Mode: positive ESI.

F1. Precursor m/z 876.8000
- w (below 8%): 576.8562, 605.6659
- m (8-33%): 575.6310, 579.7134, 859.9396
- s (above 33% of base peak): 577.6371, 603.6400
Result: Ion formula C55H106NO6+; adduct and structure open. A better scan would help confirm this. Eluted at 4934 s.

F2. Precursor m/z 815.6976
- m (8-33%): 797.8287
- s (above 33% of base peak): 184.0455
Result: Ion formula probably C47H96N2O6P+. Some main peaks are unassigned, so the spectrum may be mixed. Eluted at 4947 s.

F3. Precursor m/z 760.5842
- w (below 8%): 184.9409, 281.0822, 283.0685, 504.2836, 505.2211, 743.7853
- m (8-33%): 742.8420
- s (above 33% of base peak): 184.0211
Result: Ion formula probably C42H83NO8P+. Eluted at 4953 s.

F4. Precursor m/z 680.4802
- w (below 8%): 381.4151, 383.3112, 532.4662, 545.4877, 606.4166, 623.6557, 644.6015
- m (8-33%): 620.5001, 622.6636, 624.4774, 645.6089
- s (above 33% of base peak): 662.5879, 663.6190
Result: Ion formula probably C42H67NO4P+. This ion alone may not settle the call. Eluted at 4956 s.

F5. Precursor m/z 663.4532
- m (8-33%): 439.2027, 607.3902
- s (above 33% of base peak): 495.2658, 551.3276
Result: Likely Tris(2,4-di-tert-butylphenyl)phosphate, CC(C)(C)c1ccc(OP(=O)(Oc2ccc(C(C)(C)C)cc2C(C)(C)C)Oc2ccc(C(C)(C)C)cc2C(C)(C)C)c(C(C)(C)C)c1 (C42H63O4P, [M+H]+). (p = 0.80). Eluted at 4961 s.
Possible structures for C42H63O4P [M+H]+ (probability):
  Tris(2,4-di-tert-butylphenyl)phosphate, CC(C)(C)c1ccc(OP(=O)(Oc2ccc(C(C)(C)C)cc2C(C)(C)C)Oc2ccc(C(C)(C)C)cc2C(C)(C)C)c(C(C)(C)C)c1: 0.80
  tris(3,5-ditert-butylphenyl) phosphate, CC(C)(C)c1cc(OP(=O)(Oc2cc(C(C)(C)C)cc(C(C)(C)C)c2)Oc2cc(C(C)(C)C)cc(C(C)(C)C)c2)cc(C(C)(C)C)c1: 0.04
  none of these: 0.16
Peak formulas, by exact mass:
  439.2027 C26H32O4P+
  495.2658 C30H40O4P+
  551.3276 C34H48O4P+
  607.3902 C38H56O4P+

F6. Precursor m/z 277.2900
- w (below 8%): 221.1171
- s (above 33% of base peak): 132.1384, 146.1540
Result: No formula scored well. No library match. Eluted at 4963 s.

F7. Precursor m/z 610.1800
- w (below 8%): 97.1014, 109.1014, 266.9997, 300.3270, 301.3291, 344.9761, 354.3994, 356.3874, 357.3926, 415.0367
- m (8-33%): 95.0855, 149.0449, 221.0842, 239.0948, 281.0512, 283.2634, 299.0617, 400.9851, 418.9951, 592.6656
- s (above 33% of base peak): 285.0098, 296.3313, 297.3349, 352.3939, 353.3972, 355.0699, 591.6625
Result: Low-mass fragments fit 109.1014 C8H13+, 95.0855 C7H11+. No formula scored well. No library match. Eluted at 4970 s.

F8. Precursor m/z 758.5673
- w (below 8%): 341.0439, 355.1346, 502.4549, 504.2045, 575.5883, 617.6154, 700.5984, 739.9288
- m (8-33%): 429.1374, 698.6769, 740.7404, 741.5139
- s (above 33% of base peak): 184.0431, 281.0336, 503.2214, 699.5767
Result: Ion formula probably C42H81NO8P+. Eluted at 4978 s.

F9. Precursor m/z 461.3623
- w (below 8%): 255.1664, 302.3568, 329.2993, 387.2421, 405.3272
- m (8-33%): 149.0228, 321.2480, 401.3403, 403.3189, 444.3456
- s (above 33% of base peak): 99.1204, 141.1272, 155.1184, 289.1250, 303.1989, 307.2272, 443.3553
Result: Ion formula probably C29H49O4+. Some main peaks are unassigned, so the spectrum may be mixed. Eluted at 4984 s.

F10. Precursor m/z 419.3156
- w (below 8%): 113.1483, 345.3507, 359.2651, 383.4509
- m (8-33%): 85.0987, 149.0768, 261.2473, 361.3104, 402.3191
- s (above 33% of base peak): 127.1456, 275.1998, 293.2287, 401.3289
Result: Ion formula probably C26H43O4+. Some main peaks are unassigned, so the spectrum may be mixed. Eluted at 4986 s.

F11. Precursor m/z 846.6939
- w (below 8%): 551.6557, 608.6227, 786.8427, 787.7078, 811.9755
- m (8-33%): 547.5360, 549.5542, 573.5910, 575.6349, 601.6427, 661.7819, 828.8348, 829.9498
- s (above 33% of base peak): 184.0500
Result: Ion formula probably C48H97NO8P+. (p = 0.53). Eluted at 4989 s.

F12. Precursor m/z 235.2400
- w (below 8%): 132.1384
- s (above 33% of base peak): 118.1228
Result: Ion formula probably C12H31N2O2+. (p = 0.81). Eluted at 4999 s.
Peak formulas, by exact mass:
  118.1228 C6H16NO+
  132.1384 C7H18NO+

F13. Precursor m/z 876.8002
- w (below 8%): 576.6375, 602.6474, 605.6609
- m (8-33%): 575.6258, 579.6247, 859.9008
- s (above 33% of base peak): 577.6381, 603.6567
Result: Ion formula C55H106NO6+; adduct and structure open. A better scan would help confirm this. Eluted at 5004 s.

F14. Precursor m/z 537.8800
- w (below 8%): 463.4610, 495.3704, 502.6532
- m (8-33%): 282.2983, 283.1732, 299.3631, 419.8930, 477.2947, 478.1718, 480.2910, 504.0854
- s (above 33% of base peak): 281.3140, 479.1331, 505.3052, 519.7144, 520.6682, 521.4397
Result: Reads as inorganic or metal-containing ion. A better scan would help confirm this. (p = 0.78). Eluted at 5031 s.

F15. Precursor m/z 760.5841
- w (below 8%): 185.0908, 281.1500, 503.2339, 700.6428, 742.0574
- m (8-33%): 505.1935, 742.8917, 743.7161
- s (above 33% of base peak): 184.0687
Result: Ion formula C42H83NO8P+; adduct and structure open. Some main peaks are unassigned, so the spectrum may be mixed. Eluted at 5033 s.

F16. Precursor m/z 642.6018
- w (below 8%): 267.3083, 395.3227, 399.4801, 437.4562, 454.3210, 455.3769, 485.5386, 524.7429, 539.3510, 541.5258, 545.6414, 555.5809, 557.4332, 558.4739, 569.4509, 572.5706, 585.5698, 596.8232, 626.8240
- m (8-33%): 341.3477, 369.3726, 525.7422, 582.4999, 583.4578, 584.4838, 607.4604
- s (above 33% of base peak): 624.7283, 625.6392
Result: Ion formula probably C39H80NO5+. This ion alone may not settle the call. Eluted at 5036 s.

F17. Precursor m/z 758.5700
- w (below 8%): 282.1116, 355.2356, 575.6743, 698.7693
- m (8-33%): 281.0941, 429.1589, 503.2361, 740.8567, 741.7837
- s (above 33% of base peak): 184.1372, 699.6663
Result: Ion formula probably C42H81NO8P+. (p = 0.72). Eluted at 5041 s.

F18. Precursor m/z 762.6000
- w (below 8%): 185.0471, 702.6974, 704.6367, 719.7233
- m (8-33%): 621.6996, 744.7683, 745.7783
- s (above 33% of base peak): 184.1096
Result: Ion formula probably C42H85NO8P+. Class: Glycerophospholipids. (p = 0.68). Eluted at 5062 s.
Peak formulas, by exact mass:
  184.1096 C6H19NO3P+

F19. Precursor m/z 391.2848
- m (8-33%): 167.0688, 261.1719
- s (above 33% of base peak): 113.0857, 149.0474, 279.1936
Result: Ion formula probably C24H39O4+. A better scan would help confirm this. Some main peaks are unassigned, so the spectrum may be mixed. Eluted at 5065 s.

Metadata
Source: Mus musculus; MERS coronavirus
Mass spectrometer: LTQ Orbitrap Velos
Study design: Lipidomics of lungs from hDPP4 transgenic mice infected with mouse-adapted icMERS-CoV at two doses, compared with mock-infected controls, sampled on days 2, 4 and 7. The study is part of a multi-omics compendium of host responses to viral infection.
Strain: C57BL/6J-hDPP4
Method: lipidomics LC-MS/MS positive mode, LTQ Orbitrap Velos, HSS T3
Material: lung
Time: day 2
Treatment: icMERS-CoV MA1 infection, 5x10^4 pfu
Dose: 5x10^4 pfu
Dataset: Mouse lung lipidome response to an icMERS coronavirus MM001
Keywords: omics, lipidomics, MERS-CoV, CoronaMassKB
